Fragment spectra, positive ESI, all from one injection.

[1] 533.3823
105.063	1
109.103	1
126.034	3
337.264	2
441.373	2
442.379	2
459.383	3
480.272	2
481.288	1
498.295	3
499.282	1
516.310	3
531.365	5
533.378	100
Neutral losses: C2H2O3 to 459.383. No formula scored well. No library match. tR 20.6 min.

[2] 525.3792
109.095	9
319.228	23	C20H31O3+
333.247	12
371.259	11
389.272	18
407.275	11	C24H39O5+
453.339	39	C30H45O3+
454.340	18
455.341	13
471.348	100	C30H47O4+
472.353	27
489.356	100	C30H49O5+
490.357	32
507.365	10	C30H51O6+
Likely formula C30H52O7 ([M+H]+, ion C30H53O7+). (p = 0.84). tR 20.7 min.

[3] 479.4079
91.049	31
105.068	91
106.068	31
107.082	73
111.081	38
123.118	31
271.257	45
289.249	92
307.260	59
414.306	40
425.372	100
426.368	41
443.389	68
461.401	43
Neutral losses: 3 H2O to 425.372. No formula scored well. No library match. tR 20.4 min.

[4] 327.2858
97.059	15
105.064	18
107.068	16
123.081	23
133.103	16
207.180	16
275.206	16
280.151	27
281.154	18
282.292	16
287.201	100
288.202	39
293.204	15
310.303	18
By mass alone: 107.068 C4H11O3+, 105.064 C3H9N2O2+. No formula scored well. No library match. tR 20.3 min.

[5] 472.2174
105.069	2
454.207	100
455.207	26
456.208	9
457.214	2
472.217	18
Neutral losses: H2O to 454.207. Candidate ion formulas, none certain: C26H34NO5S+, score 0.23. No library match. tR 20.5 min.

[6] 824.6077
280.187	2
323.269	15	C24H35+
324.272	6
341.281	17	C24H37O+
342.279	7	C23H36NO+
383.319	3
416.313	100	C26H42NO3+
417.316	65
418.321	6
434.326	55	C26H44NO4+
435.325	31
436.322	5
437.258	3
824.603	3	C50H82NO8+ precursor
Ion formula probably C50H82NO8+. Another ion of the same compound would help confirm this. (p = 0.68). tR 20.6 min.

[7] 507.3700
97.058	6
105.067	15
319.221	8	C20H31O3+
321.252	6
414.298	100
415.300	34
453.328	13
454.354	7
471.351	16
472.320	8
474.342	10
489.377	6
505.234	7
505.342	15
Ion formula probably C30H51O6+. Another ion of the same compound would help confirm this. (p = 0.87). tR 20.8 min.

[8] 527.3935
105.063	8
303.231	8
321.242	6	C20H33O3+
369.273	8
387.289	17
405.299	12
437.334	13	C30H45O2+
455.348	29	C30H47O3+
456.352	11
473.361	100	C30H49O4+
474.360	28
491.372	53	C30H51O5+
492.375	17
509.379	7	C30H53O6+
Ion formula probably C30H55O7+. (p = 0.63). tR 20.3 min.

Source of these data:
Organism or sample type: Bacteria (unidentified marine isolate)
Mass spectrometer: micrOTOF-Q II
Study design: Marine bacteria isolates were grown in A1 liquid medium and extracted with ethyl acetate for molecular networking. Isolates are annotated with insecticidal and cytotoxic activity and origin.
Extract: ethyl acetate
Material: bacterial culture extract
Medium: A1 liquid medium
Insecticidal activity class: C
Method: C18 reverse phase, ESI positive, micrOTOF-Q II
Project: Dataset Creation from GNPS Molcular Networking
Tags: Marine, Bacteria
Accession: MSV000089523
